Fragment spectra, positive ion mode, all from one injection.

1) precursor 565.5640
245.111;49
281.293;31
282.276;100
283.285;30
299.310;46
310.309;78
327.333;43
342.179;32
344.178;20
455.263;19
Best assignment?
Tentative composition C36H73N2O2+. tR 9.0 min.

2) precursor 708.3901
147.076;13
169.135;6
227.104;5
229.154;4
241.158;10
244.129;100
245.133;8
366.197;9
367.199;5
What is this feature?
Tentative composition C38H54N5O8+. A better scan would help confirm this. Confidence 0.68. tR 9.0 min.
Assigned peaks: 147.076 C5H11N2O3+; 229.154 C11H21N2O3+; 241.158 C17H21O+; 244.129 C10H18N3O4+; 367.199 C22H27N2O3+

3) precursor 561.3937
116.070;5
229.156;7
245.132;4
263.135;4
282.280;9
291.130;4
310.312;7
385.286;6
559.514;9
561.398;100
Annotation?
Tentative composition C28H58NaO9+. A better scan would help confirm this. tR 9.1 min.

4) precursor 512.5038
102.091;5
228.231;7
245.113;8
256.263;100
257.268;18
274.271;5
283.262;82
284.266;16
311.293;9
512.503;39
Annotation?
Composition C32H66NO3+; not identified further. A better scan would help confirm this. Confidence 0.94. tR 9.4 min.
Assigned peaks: 102.091 C5H12NO+; 228.231 C14H30NO+; 256.263 C16H34NO+; 283.262 C18H35O2+; 311.293 C20H39O2+; 512.503 C32H66NO3+ (precursor)

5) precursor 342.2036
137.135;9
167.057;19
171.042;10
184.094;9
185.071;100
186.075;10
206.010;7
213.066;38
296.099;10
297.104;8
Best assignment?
Composition C19H29NNaO3+; not identified further. This ion alone may not settle the call. Some main peaks are unassigned, so the spectrum may be mixed. tR 9.4 min.

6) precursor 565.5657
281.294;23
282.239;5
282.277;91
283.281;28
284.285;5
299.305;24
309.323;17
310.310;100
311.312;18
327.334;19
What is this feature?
Likely N-[2-(hexadecanoylamino)ethyl]octadecanamide, CCCCCCCCCCCCCCCCCC(=O)NCCNC(=O)CCCCCCCCCCCCCCC or a close isomer (C36H72N2O2, [M+H]+). Confidence 0.72. tR 9.5 min.
Candidates for C36H72N2O2 [M+H]+, with the chance of each: N-[2-(hexadecanoylamino)ethyl]octadecanamide, CCCCCCCCCCCCCCCCCC(=O)NCCNC(=O)CCCCCCCCCCCCCCC (0.72); none of these (0.28)
Assigned peaks: 281.294 C18H37N2+; 282.277 C18H36NO+; 299.305 C18H39N2O+; 310.310 C20H40NO+; 327.334 C20H43N2O+

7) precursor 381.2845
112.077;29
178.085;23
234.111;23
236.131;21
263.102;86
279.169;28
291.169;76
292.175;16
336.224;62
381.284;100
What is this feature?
Tentative composition C20H37N4O3+. A better scan would help confirm this. Some main peaks are unassigned, so the spectrum may be mixed. tR 9.6 min.

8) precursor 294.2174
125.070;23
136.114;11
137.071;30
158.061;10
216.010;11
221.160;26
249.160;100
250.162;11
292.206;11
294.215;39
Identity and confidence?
Mass differences fit C2H7N to 249.160. No formula scored well. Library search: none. tR 9.7 min.

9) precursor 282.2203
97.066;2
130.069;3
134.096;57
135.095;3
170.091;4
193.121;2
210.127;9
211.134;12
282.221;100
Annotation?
C20H28N+; most likely C20H27N as [M+H]+. No structure assigned. A better scan would help confirm this. Confidence 0.92. tR 9.8 min.
Candidates for C20H27N [M+H]+, with the chance of each: N-phenyl-4-(2,4,4-trimethylpentan-2-yl)aniline, CC(C)(C)CC(C)(C)c1ccc(Nc2ccccc2)cc1 (0.29); DBDPA, CC(C)(C)c1ccc(Nc2ccc(C(C)(C)C)cc2)cc1 (0.03); none of these (0.68)
Assigned peaks: 134.096 C9H12N+; 210.127 C15H16N+; 211.134 C15H17N+•; 282.221 C20H28N+ (precursor)

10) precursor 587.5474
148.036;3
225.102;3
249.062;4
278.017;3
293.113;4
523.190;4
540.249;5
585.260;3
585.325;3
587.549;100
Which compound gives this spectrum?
Composition C36H72N2NaO2+; not identified further. This ion alone may not settle the call. tR 10.0 min.

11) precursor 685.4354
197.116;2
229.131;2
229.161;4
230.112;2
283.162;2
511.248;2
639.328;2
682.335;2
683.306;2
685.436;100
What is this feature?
Composition C42H63NaO4P+; not identified further. This ion alone may not settle the call. tR 10.1 min.

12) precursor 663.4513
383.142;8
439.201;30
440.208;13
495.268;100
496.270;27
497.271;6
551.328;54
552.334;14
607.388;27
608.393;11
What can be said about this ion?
[M+H]+ of C42H63O4P, probably Tris(2,4-di-tert-butylphenyl)phosphate, CC(C)(C)c1ccc(OP(=O)(Oc2ccc(C(C)(C)C)cc2C(C)(C)C)Oc2ccc(C(C)(C)C)cc2C(C)(C)C)c(C(C)(C)C)c1. tR 10.1 min.

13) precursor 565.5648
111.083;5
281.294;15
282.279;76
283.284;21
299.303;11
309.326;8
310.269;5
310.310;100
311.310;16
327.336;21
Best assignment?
Likely N-[2-(hexadecanoylamino)ethyl]octadecanamide, CCCCCCCCCCCCCCCCCC(=O)NCCNC(=O)CCCCCCCCCCCCCCC or a close isomer (C36H72N2O2, [M+H]+). Confidence 0.71. tR 10.1 min.
Candidates for C36H72N2O2 [M+H]+, with the chance of each: N-[2-(hexadecanoylamino)ethyl]octadecanamide, CCCCCCCCCCCCCCCCCC(=O)NCCNC(=O)CCCCCCCCCCCCCCC (0.71); none of these (0.29)
Assigned peaks: 281.294 C18H37N2+; 282.279 C18H36NO+; 299.303 C18H39N2O+; 309.326 C20H41N2+; 310.310 C20H40NO+; 327.336 C20H43N2O+

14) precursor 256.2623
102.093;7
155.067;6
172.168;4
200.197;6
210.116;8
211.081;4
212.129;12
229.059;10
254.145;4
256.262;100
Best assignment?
Tentative composition C16H34NO+. A better scan would help confirm this. tR 10.1 min.

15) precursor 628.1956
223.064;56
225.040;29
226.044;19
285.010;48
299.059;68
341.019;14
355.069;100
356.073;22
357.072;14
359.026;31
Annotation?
Likely siloxane background ion. A better scan would help confirm this. Confidence 0.93. tR 10.1 min.

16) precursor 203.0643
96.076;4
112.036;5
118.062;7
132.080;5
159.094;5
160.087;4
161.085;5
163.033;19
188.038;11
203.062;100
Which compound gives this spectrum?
Composition C11H11N2S+; not identified further. A better scan would help confirm this. tR 10.3 min.

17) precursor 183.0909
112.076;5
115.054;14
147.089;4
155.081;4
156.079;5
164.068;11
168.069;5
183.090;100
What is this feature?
Tentatively Harman, Cc1nccc2c1[nH]c1ccccc12 (C12H10N2, [M+H]+). tR 10.3 min.

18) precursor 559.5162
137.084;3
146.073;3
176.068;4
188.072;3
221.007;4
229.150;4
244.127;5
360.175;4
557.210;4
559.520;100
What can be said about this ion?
Tentative composition C34H68N2NaO2+. This ion alone may not settle the call. tR 10.3 min.

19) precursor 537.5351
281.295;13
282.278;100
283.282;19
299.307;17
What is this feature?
Tentatively N-[2-(hexadecanoylamino)ethyl]hexadecanamide, CCCCCCCCCCCCCCCC(=O)NCCNC(=O)CCCCCCCCCCCCCCC or a related isomer (C34H68N2O2, [M+H]+). Confidence 0.68. tR 10.4 min.
Candidates for C34H68N2O2 [M+H]+, with the chance of each: N-[2-(hexadecanoylamino)ethyl]hexadecanamide, CCCCCCCCCCCCCCCC(=O)NCCNC(=O)CCCCCCCCCCCCCCC (0.68); none of these (0.32)
Assigned peaks: 281.295 C18H37N2+; 282.278 C18H36NO+

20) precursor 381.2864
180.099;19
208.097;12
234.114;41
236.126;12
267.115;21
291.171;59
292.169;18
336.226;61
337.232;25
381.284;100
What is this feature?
C20H37N4O3+; most likely C20H36N4O3 as [M+H]+. No structure assigned. tR 10.4 min.

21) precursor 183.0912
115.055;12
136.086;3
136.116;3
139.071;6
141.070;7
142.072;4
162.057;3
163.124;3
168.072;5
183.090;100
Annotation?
Composition C12H11N2+; not identified further. tR 10.7 min.

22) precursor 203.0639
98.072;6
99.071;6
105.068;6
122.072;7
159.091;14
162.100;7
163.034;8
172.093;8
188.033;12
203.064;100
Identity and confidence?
Tentative composition C11H11N2S+. A better scan would help confirm this. tR 10.8 min.

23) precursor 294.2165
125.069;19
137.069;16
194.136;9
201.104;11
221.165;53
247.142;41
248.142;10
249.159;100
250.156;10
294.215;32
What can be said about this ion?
Mass differences fit C2H7N to 249.159. No formula scored well. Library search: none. tR 10.8 min.

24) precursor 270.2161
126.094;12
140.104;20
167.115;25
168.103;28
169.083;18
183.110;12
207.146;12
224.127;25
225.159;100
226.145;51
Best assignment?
Composition C14H28N3O2+; not identified further. A better scan would help confirm this. Some main peaks are unassigned, so the spectrum may be mixed. tR 10.8 min.

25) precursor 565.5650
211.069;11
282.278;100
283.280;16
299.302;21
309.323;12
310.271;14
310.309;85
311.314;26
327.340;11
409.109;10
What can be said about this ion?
C36H73N2O2+; most likely C36H72N2O2 as [M+H]+. No structure assigned. Confidence 0.74. tR 10.8 min.
Candidates for C36H72N2O2 [M+H]+, with the chance of each: N-[2-(hexadecanoylamino)ethyl]octadecanamide, CCCCCCCCCCCCCCCCCC(=O)NCCNC(=O)CCCCCCCCCCCCCCC (0.21); N-[4-(hexadecanoylamino)butyl]hexadecanamide, CCCCCCCCCCCCCCCC(=O)NCCCCNC(=O)CCCCCCCCCCCCCCC (0.09); none of these (0.70)
Assigned peaks: 282.278 C18H36NO+; 310.309 C20H40NO+

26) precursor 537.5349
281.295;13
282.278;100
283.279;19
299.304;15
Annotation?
Tentatively N-[2-(hexadecanoylamino)ethyl]hexadecanamide, CCCCCCCCCCCCCCCC(=O)NCCNC(=O)CCCCCCCCCCCCCCC or a related isomer (C34H68N2O2, [M+H]+). A better scan would help confirm this. Confidence 0.64. tR 11.0 min.
Candidates for C34H68N2O2 [M+H]+, with the chance of each: N-[2-(hexadecanoylamino)ethyl]hexadecanamide, CCCCCCCCCCCCCCCC(=O)NCCNC(=O)CCCCCCCCCCCCCCC (0.64); none of these (0.36)
Assigned peaks: 281.295 C18H37N2+; 282.278 C18H36NO+; 299.304 C18H39N2O+

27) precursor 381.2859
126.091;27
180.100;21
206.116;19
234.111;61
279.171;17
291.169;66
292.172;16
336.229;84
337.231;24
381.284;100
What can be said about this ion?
C20H37N4O3+; most likely C20H36N4O3 as [M+H]+. No structure assigned. Confidence 0.80. tR 11.0 min.
Candidates for C20H36N4O3 [M+H]+, with the chance of each: CCCCN1C(=O)C(CC(=O)NCCCN(C)C)CC(C(=O)N(C)C)=C1C (0.11); none of these (0.89)
Assigned peaks: 126.091 C7H12NO+; 180.100 C8H12N4O+•; 279.171 C15H23N2O3+; 336.229 C18H30N3O3+; 381.284 C20H37N4O3+ (precursor)

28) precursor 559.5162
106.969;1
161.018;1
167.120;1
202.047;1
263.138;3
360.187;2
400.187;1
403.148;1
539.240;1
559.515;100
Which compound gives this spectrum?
Tentative composition C34H68N2NaO2+. This ion alone may not settle the call. tR 11.0 min.

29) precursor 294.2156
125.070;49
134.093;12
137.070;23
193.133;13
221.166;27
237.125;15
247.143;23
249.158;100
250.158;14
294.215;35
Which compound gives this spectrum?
Mass differences fit C2H7N to 249.158. No formula scored well. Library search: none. tR 11.3 min.

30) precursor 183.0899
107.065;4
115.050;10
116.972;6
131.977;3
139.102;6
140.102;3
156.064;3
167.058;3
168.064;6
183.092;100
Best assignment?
Composition C12H11N2+; not identified further. A better scan would help confirm this. tR 11.3 min.

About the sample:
Acquired on: maXis
Medium: BHI liquid medium
Method: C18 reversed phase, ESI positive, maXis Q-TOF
Run type: medium control
Data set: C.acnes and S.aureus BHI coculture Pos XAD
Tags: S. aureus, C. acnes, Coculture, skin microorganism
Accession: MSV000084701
